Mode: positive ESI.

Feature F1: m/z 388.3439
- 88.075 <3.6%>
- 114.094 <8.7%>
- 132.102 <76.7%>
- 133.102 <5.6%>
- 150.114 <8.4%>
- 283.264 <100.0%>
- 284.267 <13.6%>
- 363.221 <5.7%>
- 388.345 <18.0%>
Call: Likely 2-[bis(2-hydroxyethyl)amino]ethyl hexadecanoate, CCCCCCCCCCCCCCCC(=O)OCCN(CCO)CCO or a close isomer (C22H45NO4, [M+H]+). Likely class: Fatty Acyls. Confidence 0.71. Elutes at 405 s.
Structure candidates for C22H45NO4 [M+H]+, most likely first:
71% 2-[bis(2-hydroxyethyl)amino]ethyl hexadecanoate, CCCCCCCCCCCCCCCC(=O)OCCN(CCO)CCO
29% something else
Peak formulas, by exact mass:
388.345 precursor
283.264 C18H35O2+
150.114 C6H16NO3+
133.102 C10H13+
132.102 C6H14NO2+

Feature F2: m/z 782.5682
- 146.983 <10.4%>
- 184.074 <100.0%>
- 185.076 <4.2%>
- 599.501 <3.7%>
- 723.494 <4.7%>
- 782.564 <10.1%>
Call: Tentative composition C44H81NO8P+. Likely class: Glycerophospholipids. Confidence 0.70. Elutes at 518 s.
Peak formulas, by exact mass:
782.564 precursor
723.494 C41H72O8P+
184.074 C5H15NO4P+

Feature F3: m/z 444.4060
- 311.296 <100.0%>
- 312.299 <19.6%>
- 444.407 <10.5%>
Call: Tentative composition C26H54NO4+. Confidence 0.68. Elutes at 480 s.
Structure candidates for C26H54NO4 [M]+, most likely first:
11% CCCCCCCCCCCCCCCCCC(=O)OCC[N+](C)(C)CCOCCO (in silico)
89% something else
Peak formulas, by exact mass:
444.407 precursor
311.296 C20H39O2+

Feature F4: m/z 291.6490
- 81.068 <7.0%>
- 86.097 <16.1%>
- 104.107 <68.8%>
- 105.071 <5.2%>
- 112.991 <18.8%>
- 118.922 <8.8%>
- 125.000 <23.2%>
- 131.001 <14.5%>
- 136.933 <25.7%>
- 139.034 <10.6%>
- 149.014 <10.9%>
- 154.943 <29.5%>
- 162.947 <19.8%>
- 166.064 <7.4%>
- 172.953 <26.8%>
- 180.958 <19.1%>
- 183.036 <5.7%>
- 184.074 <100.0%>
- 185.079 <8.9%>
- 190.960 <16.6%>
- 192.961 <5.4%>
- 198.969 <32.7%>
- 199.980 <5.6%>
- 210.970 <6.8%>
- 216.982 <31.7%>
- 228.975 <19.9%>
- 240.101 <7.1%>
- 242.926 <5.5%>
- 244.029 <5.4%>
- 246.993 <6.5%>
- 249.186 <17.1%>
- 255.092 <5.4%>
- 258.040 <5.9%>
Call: Formula: undetermined. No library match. Elutes at 377 s.

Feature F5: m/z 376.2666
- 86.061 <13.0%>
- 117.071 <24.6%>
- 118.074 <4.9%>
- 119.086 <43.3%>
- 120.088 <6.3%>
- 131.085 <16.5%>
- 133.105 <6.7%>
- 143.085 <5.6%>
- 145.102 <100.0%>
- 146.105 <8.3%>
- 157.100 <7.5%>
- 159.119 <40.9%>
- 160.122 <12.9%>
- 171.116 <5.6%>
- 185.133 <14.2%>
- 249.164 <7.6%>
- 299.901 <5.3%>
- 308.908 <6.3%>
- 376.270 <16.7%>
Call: C26H34NO+; most likely C26H33NO as [M+H]+. No structure assigned. Confidence 0.88. Elutes at 448 s.
Peak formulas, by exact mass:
249.164 C19H21+
185.133 C14H17+
159.119 C12H15+
145.102 C11H13+
143.085 C11H11+
131.085 C10H11+
119.086 C9H11+
117.071 C9H9+
86.061 C4H8NO+

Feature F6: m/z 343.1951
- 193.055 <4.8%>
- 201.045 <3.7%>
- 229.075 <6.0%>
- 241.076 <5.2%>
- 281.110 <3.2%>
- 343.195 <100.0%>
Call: Likely calcium adduct ion: CaC17H34NOCl+. Confidence 0.52. Elutes at 479 s.

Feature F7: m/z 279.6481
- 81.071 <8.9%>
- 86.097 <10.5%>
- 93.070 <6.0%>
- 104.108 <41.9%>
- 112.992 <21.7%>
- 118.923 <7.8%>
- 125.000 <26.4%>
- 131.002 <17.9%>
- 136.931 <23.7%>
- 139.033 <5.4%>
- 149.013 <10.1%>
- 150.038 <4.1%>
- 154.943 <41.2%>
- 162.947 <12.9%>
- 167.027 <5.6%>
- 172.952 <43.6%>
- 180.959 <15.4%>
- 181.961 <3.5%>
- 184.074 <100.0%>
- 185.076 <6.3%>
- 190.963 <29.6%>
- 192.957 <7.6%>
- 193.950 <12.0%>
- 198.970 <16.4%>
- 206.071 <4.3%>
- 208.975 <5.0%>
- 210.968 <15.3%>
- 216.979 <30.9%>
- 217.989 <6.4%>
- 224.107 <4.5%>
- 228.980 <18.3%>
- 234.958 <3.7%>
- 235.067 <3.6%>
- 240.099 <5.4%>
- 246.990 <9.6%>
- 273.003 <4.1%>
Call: Formula: undetermined. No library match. Elutes at 374 s.

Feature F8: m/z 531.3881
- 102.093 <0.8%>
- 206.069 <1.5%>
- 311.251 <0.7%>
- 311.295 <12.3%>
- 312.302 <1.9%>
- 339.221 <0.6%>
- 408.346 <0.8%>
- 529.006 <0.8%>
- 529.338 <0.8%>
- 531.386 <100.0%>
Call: Tentative composition C27H56NaO8+. Likely class: Organooxygen compounds. Another ion of the same compound would help confirm this. Confidence 0.72. Elutes at 457 s.
Peak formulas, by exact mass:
531.386 precursor
311.295 C20H39O2+

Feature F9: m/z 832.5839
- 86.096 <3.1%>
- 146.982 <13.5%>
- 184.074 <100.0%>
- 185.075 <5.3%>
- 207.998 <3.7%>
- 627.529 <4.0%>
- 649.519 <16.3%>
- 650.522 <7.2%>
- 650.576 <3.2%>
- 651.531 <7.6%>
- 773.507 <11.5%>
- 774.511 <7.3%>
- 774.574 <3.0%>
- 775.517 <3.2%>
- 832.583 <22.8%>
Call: Tentative composition C46H84NNaO8P+. Confidence 0.61. Elutes at 505 s.
Peak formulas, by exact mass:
832.583 precursor
774.511 C42H74NNaO8P+
773.507 C43H75NaO8P+
146.982 C2H5NaO4P+

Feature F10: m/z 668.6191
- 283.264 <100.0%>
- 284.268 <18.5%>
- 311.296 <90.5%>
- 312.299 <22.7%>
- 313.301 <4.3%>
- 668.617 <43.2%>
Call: Tentative composition C41H82NO5+. Elutes at 523 s.
Peak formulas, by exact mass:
668.617 precursor
311.296 C20H39O2+
283.264 C18H35O2+

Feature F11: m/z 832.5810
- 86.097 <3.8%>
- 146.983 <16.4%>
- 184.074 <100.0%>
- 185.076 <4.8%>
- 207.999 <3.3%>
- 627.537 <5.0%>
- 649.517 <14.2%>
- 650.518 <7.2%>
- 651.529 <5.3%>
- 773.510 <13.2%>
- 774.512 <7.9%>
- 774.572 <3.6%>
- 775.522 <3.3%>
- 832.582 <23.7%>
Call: Tentative composition C46H84NNaO8P+. Likely class: Glycerophospholipids. Confidence 0.61. Elutes at 509 s.
Peak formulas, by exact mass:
832.582 precursor
774.512 C42H74NNaO8P+
773.510 C43H75NaO8P+
146.983 C2H5NaO4P+

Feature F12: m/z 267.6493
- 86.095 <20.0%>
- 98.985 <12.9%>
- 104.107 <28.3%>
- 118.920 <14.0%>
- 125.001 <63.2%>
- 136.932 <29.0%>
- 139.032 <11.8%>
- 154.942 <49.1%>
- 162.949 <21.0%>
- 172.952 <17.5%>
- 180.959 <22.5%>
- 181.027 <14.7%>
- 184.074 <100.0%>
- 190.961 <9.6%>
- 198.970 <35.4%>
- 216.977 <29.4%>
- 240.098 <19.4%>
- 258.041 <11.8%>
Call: Likely inorganic or metal-containing ion. A better scan would help confirm this. Confidence 0.50. Elutes at 381 s.

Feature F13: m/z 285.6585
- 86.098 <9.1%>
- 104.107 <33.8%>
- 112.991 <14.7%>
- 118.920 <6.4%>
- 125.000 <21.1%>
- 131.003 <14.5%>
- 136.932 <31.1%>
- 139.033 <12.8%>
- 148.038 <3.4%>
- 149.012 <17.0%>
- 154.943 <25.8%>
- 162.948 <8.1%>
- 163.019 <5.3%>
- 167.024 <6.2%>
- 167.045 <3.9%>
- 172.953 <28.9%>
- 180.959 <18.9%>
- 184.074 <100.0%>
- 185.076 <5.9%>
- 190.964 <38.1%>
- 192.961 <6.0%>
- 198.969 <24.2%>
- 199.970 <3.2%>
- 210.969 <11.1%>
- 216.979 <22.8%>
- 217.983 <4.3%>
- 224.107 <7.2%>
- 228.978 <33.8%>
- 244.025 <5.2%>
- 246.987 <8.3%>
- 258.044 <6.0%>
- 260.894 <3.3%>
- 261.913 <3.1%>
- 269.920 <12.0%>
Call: Likely inorganic or metal-containing ion. A better scan would help confirm this. Confidence 0.77. Elutes at 386 s.

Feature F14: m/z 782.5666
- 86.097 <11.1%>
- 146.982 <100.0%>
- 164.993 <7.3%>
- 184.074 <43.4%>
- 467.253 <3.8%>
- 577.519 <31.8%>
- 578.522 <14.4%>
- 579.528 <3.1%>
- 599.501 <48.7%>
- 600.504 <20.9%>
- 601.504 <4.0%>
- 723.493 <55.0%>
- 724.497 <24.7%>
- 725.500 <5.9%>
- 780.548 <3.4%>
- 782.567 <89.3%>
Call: Likely the lipid PC 34:1 (C42H82NO8P, [M+Na]+). Confidence 0.85. Elutes at 537 s.
Peak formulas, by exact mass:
782.567 precursor
723.493 C39H73NaO8P+
164.993 C2H7NaO5P+
146.982 C2H5NaO4P+
86.097 C5H12N+

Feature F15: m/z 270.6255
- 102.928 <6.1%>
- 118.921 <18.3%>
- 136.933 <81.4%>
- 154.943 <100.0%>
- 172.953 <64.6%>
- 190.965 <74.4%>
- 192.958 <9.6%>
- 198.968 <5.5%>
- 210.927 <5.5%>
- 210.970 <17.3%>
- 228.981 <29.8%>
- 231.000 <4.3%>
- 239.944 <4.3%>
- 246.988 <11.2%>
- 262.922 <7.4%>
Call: Likely inorganic or metal-containing ion. Confidence 0.80. Elutes at 373 s.

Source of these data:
Organism or sample type: Mus musculus
Mass spectrometer: impact
Study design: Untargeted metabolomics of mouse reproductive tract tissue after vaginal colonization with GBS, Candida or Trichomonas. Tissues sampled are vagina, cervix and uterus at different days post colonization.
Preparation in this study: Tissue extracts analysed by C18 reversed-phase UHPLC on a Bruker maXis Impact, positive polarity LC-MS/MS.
This injection: material: vagina; treatment: GBS colonization; method: C18 RP-UHPLC positive maXis Impact
Accession: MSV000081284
